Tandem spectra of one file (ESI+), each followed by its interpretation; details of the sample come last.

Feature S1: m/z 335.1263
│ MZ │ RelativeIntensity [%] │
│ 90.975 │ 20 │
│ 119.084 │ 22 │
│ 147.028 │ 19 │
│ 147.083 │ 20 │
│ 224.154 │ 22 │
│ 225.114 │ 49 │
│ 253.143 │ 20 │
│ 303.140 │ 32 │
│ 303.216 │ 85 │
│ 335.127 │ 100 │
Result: Ion formula probably C19H20NaO4+. Another ion of the same compound would help confirm this. Retention 975 s.

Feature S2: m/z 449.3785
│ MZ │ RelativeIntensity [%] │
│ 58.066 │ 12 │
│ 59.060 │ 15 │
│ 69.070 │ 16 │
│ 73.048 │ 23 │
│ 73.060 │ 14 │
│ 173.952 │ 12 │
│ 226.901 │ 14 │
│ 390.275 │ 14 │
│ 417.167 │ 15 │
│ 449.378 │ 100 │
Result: Unassigned. Retention 977 s.

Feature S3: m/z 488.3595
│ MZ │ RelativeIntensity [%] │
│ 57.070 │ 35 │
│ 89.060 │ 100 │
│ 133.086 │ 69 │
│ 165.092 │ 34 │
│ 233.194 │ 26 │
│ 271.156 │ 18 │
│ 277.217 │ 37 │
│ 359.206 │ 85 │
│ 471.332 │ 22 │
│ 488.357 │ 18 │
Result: [M+NH4]+ of C26H46O7, probably CC(C)(C)CC(C)(C)c1ccc(OCCOCCOCCOCCOCCOCCO)cc1. Likely class: Benzene and substituted derivatives. Retention 992 s.
Structure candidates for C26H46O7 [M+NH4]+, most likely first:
CC(C)(C)CC(C)(C)c1ccc(OCCOCCOCCOCCOCCOCCO)cc1 76%
something else 24%

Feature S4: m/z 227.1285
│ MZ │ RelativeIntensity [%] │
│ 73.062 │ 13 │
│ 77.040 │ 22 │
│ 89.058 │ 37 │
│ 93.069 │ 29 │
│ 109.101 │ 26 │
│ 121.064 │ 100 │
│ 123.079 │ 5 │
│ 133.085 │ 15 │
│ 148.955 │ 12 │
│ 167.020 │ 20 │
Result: [M+H]+ of C12H18O4, probably 2-[2-(2-phenoxyethoxy)ethoxy]ethanol, OCCOCCOCCOc1ccccc1. Likely class: Phenol ethers. This scan alone may not settle the call. Retention 989 s.
Structure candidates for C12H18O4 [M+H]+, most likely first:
2-[2-(2-phenoxyethoxy)ethoxy]ethanol, OCCOCCOCCOc1ccccc1 71%
something else 29%

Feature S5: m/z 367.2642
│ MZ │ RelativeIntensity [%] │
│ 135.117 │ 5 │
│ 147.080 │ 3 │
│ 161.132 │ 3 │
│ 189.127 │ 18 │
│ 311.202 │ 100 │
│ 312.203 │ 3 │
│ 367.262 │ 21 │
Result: Ion formula probably C25H35O2+. Retention 982 s.

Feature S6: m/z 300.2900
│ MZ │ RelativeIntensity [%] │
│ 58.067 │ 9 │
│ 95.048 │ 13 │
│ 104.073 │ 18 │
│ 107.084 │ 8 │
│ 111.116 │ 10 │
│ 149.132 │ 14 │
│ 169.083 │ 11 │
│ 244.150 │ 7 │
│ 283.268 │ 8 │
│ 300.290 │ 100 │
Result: Ion formula C18H38NO2+; adduct and structure open. Retention 973 s.

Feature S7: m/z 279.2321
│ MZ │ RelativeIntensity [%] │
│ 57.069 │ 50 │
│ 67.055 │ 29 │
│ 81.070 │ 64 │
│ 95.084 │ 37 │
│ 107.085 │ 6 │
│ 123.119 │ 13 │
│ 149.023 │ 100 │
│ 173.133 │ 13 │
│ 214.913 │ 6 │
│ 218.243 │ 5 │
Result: Ion formula C18H31O2+; adduct and structure open. Likely class: Fatty Acyls. Retention 981 s.

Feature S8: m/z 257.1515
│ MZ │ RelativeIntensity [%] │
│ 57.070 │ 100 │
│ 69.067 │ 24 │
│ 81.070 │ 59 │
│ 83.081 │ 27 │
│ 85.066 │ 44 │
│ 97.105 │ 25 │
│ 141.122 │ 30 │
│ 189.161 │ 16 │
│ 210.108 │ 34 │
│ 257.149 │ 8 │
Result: Unassigned. Retention 973 s.

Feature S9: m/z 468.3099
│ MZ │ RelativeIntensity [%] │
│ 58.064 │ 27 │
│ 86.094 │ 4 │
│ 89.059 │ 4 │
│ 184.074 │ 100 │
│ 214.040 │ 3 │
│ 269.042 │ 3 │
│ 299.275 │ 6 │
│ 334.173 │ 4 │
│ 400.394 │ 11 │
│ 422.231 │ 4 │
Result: Ion formula probably C22H47NO7P+. Likely class: Glycerophospholipids. Retention 990 s.

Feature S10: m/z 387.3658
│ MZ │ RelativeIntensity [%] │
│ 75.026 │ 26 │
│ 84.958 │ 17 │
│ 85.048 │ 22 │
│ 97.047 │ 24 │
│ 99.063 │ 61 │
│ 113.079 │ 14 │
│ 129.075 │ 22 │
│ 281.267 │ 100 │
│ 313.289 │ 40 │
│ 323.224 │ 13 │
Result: Unassigned. Retention 977 s.

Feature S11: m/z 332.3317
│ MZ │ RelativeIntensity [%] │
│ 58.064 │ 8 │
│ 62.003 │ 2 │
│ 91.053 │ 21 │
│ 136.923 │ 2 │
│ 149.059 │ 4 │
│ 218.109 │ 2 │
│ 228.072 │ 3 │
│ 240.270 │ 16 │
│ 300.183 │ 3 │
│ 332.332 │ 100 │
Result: Ion formula C23H42N+; adduct and structure open. This scan alone may not settle the call. Retention 992 s.

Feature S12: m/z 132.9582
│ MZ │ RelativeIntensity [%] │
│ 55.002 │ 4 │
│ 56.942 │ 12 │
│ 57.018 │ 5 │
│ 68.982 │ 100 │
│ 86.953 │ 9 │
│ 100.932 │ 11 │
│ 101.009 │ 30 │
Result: Likely inorganic or metal-containing ion. Retention 980 s.

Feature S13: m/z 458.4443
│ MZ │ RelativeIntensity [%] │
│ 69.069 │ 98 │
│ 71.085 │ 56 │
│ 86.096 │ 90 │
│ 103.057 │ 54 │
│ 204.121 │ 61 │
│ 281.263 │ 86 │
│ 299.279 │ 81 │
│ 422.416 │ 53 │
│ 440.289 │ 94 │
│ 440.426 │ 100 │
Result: Unassigned. Retention 980 s.

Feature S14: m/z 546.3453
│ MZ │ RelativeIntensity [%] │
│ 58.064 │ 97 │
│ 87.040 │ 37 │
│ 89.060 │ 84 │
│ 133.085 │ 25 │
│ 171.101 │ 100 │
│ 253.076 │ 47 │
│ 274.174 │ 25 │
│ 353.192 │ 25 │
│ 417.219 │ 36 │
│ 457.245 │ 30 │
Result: Ion formula probably C24H52NO12+. The call may need more than this one scan. Retention 986 s.

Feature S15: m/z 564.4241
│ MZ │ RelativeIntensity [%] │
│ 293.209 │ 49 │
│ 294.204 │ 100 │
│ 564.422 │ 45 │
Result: Tentative formulas, best first: C33H58NO6+ 0.22. Retention 966 s.

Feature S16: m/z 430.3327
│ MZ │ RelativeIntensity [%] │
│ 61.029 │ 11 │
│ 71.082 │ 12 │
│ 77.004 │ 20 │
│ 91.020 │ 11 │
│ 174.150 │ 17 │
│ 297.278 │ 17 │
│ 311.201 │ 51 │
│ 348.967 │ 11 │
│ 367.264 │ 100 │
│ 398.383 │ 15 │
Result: Ion formula probably C27H44NO3+. Retention 984 s.

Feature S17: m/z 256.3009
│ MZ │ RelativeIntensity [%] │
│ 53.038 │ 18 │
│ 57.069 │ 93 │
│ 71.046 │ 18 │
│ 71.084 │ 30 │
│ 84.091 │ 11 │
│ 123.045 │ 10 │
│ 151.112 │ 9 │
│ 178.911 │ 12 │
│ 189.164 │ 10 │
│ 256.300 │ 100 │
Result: Ion formula probably C17H38N+. Retention 977 s.

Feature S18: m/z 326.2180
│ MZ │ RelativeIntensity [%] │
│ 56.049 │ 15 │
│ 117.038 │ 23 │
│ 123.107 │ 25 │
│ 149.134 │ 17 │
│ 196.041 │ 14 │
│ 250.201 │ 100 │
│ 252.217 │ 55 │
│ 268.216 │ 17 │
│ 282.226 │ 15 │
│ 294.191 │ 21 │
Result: Mass differences fit CH4O to 294.191, CO2 to 282.226, C2H2O3 to 252.217. Retention 970 s.

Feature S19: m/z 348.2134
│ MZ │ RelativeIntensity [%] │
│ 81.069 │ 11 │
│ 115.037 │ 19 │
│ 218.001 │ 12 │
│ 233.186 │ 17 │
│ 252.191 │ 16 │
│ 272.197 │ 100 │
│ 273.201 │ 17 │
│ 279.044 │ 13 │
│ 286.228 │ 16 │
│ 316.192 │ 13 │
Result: Tentative formulas, best first: C15H30N3O6+ 0.25. Retention 971 s.

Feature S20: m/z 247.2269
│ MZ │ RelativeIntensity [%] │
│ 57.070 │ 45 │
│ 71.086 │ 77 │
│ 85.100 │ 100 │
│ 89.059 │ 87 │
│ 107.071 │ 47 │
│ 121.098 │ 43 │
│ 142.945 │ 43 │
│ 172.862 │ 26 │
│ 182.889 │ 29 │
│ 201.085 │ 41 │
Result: C14H31O3+; most likely C14H30O3 as [M+H]+. No structure assigned. Retention 985 s.
Structure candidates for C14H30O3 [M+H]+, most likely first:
2-(2-decoxyethoxy)ethanol, CCCCCCCCCCOCCOCCO 46%
2-[2-(7-methylnonoxy)ethoxy]ethanol, CCC(C)CCCCCCOCCOCCO 5%
something else 49%

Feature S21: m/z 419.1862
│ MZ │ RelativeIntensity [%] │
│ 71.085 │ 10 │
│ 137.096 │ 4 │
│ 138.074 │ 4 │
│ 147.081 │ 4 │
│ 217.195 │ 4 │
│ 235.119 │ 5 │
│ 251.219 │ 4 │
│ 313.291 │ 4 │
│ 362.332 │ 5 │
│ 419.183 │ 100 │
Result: Ion formula probably C24H28NaO5+. Another ion of the same compound would help confirm this. Retention 973 s.

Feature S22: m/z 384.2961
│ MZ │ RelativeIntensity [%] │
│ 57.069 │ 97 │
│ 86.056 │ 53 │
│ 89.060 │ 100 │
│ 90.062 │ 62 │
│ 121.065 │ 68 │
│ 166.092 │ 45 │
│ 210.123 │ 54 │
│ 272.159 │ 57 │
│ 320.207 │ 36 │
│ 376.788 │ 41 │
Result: Not annotated. Retention 991 s.

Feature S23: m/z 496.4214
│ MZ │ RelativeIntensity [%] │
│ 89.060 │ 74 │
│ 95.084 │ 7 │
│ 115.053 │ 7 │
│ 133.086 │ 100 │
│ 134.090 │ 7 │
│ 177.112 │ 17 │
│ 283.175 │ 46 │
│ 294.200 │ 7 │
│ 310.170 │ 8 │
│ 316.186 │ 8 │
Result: Fragment formulas: 283.175 C12H27O7+, 115.053 C9H7+, 95.084 C7H11+. C26H58NO7+; most likely C26H54O7 as [M+NH4]+. No structure assigned. Retention 970 s.
Structure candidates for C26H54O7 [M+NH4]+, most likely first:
3,6,9,12,15,18-Hexaoxadotriacontan-1-ol, CCCCCCCCCCCCCCOCCOCCOCCOCCOCCOCCO 30%
CCCCCCCCCCCCC(C)OCCOCCOCCOCCOCCOCCO (in silico) 7%
something else 63%

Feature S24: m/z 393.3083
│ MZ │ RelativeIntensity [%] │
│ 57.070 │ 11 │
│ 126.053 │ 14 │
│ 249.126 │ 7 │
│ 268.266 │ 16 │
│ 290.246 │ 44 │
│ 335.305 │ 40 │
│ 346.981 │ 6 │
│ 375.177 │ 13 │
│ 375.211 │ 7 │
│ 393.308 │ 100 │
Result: [M+Na]+ of C21H42N2O3; probably Myristamidopropyl betaine, CCCCCCCCCCCCCC(=O)NCCC[N+](C)(C)CC(=O)[O-] or a near isomer. Retention 979 s.
Structure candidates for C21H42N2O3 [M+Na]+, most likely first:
Myristamidopropyl betaine, CCCCCCCCCCCCCC(=O)NCCC[N+](C)(C)CC(=O)[O-] 83%
something else 17%

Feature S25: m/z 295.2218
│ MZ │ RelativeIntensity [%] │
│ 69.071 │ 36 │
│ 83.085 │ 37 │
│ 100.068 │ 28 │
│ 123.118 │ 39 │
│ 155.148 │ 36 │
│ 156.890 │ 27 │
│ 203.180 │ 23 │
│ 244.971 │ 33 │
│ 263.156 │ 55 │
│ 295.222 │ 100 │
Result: Ion formula probably C16H32NaO3+. Another ion of the same compound would help confirm this. Retention 976 s.

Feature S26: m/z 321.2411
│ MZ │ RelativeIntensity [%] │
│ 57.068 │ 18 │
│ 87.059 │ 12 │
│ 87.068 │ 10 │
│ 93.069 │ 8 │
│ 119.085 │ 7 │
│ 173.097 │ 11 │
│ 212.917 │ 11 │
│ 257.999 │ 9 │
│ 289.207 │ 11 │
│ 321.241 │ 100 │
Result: Unassigned. Retention 972 s.

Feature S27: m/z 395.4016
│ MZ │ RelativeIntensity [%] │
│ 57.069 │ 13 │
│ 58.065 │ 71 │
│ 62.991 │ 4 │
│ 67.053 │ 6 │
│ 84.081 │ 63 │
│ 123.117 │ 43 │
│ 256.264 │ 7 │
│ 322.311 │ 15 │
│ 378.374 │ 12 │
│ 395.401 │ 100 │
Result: Tentatively N-(2,2,6,6-tetramethylpiperidin-4-yl)hexadecanamide, CCCCCCCCCCCCCCCC(=O)NC1CC(C)(C)NC(C)(C)C1 or a related isomer (C25H50N2O, [M+H]+). Likely class: Fatty Acyls. Retention 972 s.
Structure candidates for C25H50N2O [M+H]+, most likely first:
N-(2,2,6,6-tetramethylpiperidin-4-yl)hexadecanamide, CCCCCCCCCCCCCCCC(=O)NC1CC(C)(C)NC(C)(C)C1 69%
something else 31%

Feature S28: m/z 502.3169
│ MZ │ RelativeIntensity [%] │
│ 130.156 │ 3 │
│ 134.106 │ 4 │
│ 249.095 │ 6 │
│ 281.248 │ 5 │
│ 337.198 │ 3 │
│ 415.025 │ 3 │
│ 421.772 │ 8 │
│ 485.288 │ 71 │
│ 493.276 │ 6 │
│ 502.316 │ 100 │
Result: [M+NH4]+ of C29H40O6, probably CCCc1ccc(C2OC(C(O)CO)C3OC(c4ccc(CCC)cc4)OC(CCC)C3O2)cc1. Likely class: Benzene and substituted derivatives. This scan alone may not settle the call. Retention 978 s.
Structure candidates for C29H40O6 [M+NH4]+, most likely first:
CCCc1ccc(C2OC(C(O)CO)C3OC(c4ccc(CCC)cc4)OC(CCC)C3O2)cc1 75%
something else 25%

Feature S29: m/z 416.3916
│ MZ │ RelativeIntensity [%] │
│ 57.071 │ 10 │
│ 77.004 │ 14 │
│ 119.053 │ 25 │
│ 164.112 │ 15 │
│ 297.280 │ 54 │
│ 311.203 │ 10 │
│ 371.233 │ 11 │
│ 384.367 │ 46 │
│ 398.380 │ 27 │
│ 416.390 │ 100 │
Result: Mass differences fit H2O to 398.380. Retention 982 s.

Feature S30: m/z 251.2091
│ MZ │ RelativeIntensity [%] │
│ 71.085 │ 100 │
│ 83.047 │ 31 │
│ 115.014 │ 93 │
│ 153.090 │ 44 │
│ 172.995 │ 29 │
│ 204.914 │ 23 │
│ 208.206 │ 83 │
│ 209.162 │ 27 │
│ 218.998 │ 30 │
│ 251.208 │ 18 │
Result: Ion formula C13H28N2NaO+; adduct and structure open. Another ion of the same compound would help confirm this. Retention 992 s.

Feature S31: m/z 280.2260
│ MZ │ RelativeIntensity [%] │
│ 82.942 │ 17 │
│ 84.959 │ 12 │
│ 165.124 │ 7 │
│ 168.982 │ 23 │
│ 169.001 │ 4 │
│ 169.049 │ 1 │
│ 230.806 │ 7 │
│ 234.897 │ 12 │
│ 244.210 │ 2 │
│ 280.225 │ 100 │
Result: Ion formula C15H31NNaO2+; adduct and structure open. Another ion of the same compound would help confirm this. Retention 990 s.

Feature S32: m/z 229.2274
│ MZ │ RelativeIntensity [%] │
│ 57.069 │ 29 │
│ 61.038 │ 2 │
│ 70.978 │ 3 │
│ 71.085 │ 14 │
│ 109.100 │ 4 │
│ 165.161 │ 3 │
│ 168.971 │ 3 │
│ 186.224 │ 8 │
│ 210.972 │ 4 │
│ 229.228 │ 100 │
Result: Tentatively dodecylurea, CCCCCCCCCCCCNC(N)=O or a related isomer (C13H28N2O, [M+H]+). This scan alone may not settle the call. Retention 989 s.
Structure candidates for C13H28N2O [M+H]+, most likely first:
dodecylurea, CCCCCCCCCCCCNC(N)=O 68%
something else 32%

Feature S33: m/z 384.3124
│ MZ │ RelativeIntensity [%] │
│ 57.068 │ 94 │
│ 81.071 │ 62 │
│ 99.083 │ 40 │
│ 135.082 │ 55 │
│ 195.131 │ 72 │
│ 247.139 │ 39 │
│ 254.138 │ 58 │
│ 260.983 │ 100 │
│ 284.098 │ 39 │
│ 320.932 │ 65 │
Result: Ion formula probably C22H42NO4+. This scan alone may not settle the call. Some main peaks are unassigned, so the spectrum may be mixed. Retention 987 s.

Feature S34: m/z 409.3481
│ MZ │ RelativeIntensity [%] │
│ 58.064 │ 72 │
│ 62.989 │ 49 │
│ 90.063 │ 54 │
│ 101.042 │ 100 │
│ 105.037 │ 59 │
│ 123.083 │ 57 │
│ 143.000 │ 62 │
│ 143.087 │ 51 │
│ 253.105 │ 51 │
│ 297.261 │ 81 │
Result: Unknown. Retention 985 s.

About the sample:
Mass spectrometer: 6545 Q-TOF LC/MS
Preparation in this study: BALF extracted with chloroform-methanol-water (1:3:1); LC-MS/MS on Agilent 6545 Q-TOF, Poroshell 120 SB-C18 column (2.1x100 mm, 2.7 um), positive mode.
Sample metadata: run type: pooled QC
Title: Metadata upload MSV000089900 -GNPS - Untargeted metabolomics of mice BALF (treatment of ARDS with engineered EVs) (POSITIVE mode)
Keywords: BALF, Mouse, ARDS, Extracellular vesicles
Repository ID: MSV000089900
